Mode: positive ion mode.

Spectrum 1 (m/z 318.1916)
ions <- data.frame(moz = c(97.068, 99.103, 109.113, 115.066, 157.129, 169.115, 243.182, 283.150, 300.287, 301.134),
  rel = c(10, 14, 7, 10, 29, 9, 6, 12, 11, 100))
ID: The ion is C15H28NO6+. A better scan would help confirm this. Much of the strong signal is not assigned to this ion. Eluted at 383 s.

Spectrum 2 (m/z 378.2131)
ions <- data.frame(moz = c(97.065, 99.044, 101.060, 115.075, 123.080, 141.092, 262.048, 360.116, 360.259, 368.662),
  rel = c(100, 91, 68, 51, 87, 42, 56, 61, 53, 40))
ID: Best ion formula, uncertain: C17H32NO8+. The call may need more than this one scan. Estimated probability 0.53. Eluted at 386 s.

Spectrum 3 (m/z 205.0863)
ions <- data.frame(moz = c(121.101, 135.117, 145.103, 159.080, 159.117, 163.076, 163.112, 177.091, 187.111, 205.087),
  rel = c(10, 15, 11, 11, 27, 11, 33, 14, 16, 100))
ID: Losses from the precursor: CO to 177.091, C2H2O to 163.076, CH2O2 to 159.080. Best ion formula, uncertain: C12H13O3+. A better scan would help confirm this. Eluted at 391 s.

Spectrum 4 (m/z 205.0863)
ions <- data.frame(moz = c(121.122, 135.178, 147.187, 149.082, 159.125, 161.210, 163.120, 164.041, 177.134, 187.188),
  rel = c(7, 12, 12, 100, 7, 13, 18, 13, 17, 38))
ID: Best ion formula, uncertain: C12H13O3+. A better scan would help confirm this. Much of the strong signal is not assigned to this ion. Eluted at 392 s.

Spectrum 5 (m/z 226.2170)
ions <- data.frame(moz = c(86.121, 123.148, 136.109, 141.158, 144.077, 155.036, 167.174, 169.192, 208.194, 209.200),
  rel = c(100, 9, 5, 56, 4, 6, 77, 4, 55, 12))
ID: Best ion formula, uncertain: C14H28NO+. A better scan would help confirm this. Much of the strong signal is not assigned to this ion. Eluted at 400 s.

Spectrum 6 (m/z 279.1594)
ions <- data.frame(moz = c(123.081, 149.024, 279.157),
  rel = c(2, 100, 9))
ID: Tentatively Dibutyl phthalate, CCCCOC(=O)c1ccccc1C(=O)OCCCC or a related isomer (C16H22O4, [M+H]+). Class: Benzene and substituted derivatives. Estimated probability 0.66. Eluted at 401 s.
Candidates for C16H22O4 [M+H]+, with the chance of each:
Dibutyl phthalate, CCCCOC(=O)c1ccccc1C(=O)OCCCC 66%
Diisobutyl phthalate, CC(C)COC(=O)c1ccccc1C(=O)OCC(C)C 7%
MEHP, CCCCC(CC)COC(=O)c1ccccc1C(=O)O 6%
Octyl hydrogen phthalate, CCCCCCCCOC(=O)c1ccccc1C(=O)O 4%
not listed 17%

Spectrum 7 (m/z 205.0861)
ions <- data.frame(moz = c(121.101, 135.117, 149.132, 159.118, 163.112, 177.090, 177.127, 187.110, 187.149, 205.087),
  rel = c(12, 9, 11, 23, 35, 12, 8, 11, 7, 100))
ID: Losses from the precursor: CO to 177.090. Best ion formula, uncertain: C12H13O3+. A better scan would help confirm this. Eluted at 402 s.

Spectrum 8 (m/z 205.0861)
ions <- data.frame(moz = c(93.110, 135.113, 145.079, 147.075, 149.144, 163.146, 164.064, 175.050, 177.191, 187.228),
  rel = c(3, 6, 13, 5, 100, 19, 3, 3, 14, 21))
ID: Best ion formula, uncertain: C12H13O3+. A better scan would help confirm this. Much of the strong signal is not assigned to this ion. Eluted at 402 s.

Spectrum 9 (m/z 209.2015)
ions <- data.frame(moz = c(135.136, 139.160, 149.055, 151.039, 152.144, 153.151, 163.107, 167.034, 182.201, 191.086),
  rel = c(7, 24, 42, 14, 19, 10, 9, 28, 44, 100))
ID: Likely siloxane background ion. A better scan would help confirm this. Estimated probability 0.88. Eluted at 407 s.

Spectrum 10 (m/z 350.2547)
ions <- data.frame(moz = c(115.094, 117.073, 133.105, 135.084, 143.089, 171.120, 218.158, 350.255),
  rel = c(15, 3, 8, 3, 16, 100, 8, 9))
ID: Candidate ion formulas, none certain: C18H40NOS2+, score 0.13. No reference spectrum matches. Eluted at 408 s.

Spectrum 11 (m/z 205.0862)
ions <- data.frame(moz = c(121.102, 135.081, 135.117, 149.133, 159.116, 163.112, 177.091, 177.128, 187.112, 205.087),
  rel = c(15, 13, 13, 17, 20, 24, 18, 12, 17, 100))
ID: Losses from the precursor: CO to 177.091. Best ion formula, uncertain: C12H13O3+. A better scan would help confirm this. Eluted at 412 s.

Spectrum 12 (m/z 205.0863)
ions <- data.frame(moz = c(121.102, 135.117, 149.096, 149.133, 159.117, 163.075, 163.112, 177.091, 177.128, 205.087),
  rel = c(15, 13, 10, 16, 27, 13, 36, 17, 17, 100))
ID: Losses from the precursor: CO to 177.091, C2H2O to 163.075. Best ion formula, uncertain: C12H13O3+. A better scan would help confirm this. Eluted at 423 s.

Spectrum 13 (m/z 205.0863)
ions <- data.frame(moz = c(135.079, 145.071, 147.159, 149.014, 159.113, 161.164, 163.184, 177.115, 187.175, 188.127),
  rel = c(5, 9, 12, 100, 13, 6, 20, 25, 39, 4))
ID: Best ion formula, uncertain: C12H13O3+. A better scan would help confirm this. Much of the strong signal is not assigned to this ion. Eluted at 424 s.

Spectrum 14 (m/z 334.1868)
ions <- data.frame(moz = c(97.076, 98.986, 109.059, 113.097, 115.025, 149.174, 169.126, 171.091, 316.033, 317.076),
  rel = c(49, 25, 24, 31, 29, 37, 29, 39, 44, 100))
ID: Best ion formula, uncertain: C15H28NO7+. A better scan would help confirm this. Much of the strong signal is not assigned to this ion. Eluted at 425 s.

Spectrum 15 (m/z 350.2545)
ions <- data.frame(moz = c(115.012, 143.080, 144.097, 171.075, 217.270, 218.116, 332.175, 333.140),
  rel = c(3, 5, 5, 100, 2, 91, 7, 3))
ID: Formula: undetermined. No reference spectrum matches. Eluted at 427 s.

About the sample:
Mass spectrometer: LTQ Velos ETD
Method: LC-MS/MS lipidomics, positive mode
Run type: blank
Data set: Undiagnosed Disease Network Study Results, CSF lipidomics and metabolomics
